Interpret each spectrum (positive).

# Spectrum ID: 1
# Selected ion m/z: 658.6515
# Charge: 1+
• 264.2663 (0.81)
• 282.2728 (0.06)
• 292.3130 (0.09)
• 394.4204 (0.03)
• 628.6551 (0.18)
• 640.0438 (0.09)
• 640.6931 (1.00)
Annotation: Ion formula C44H84NO2+; adduct and structure open. This scan alone may not settle the call. Some main peaks are unassigned, so the spectrum may be mixed. Eluted at 1529 s.

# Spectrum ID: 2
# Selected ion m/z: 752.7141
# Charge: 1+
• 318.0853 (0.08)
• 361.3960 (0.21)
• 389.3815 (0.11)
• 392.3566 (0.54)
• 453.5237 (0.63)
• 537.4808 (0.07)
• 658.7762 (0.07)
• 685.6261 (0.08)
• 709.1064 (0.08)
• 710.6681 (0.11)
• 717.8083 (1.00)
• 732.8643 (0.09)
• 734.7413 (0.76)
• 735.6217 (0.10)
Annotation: Tentative composition C47H94NO5+. Some main peaks are unassigned, so the spectrum may be mixed. Eluted at 1639 s.

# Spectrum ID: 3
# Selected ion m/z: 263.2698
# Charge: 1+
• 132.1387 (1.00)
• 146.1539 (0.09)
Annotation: The ion at 132.1387 would be the monomer if this is a proton-bound dimer. Low-mass fragments fit 146.1539 C8H20NO+, 132.1387 C7H18NO+. Eluted at 1504 s.

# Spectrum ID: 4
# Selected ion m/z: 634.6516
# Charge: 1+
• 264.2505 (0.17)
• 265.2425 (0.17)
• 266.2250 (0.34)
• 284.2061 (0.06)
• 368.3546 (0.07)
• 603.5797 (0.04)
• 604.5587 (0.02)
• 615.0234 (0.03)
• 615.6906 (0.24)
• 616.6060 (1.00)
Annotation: Ion formula C42H84NO2+; adduct and structure open. This scan alone may not settle the call. Some main peaks are unassigned, so the spectrum may be mixed. Eluted at 1530 s.

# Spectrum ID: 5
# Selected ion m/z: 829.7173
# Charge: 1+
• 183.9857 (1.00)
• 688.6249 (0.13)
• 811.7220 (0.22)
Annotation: Tentative composition C48H98N2O6P+. This scan alone may not settle the call. Some main peaks are unassigned, so the spectrum may be mixed. Eluted at 1506 s.

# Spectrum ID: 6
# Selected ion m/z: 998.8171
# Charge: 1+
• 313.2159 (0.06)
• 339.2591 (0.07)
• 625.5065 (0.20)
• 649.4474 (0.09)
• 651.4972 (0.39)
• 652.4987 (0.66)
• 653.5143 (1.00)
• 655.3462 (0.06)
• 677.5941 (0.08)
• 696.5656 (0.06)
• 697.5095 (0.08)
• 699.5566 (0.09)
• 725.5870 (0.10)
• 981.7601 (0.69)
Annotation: Tentative composition C65H108NO6+. This scan alone may not settle the call. Eluted at 1637 s.

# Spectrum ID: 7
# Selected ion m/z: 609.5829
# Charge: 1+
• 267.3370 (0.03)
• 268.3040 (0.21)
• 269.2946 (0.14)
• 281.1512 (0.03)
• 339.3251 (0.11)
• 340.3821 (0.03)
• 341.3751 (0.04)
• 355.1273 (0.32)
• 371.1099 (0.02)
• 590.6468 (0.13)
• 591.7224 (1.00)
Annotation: Tentative composition C39H77O4+. Some main peaks are unassigned, so the spectrum may be mixed. Eluted at 1524 s.

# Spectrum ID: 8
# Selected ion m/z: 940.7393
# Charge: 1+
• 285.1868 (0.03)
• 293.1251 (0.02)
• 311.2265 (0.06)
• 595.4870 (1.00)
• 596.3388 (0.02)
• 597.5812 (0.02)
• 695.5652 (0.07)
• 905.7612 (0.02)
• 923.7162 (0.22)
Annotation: Tentative composition C61H98NO6+. Eluted at 1572 s.
Fragment ions: 923.7162 = C61H95O6+ (NH3 lost); 595.4870 = C43H63O+

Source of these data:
Sample origin: Homo sapiens
Instrument: LTQ Orbitrap Velos
Preparation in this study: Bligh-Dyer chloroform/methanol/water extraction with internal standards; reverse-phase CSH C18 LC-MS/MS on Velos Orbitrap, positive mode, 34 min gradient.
Run details: material: cells; treatment: mock infection; strain: HEK293T-ACE2
Project: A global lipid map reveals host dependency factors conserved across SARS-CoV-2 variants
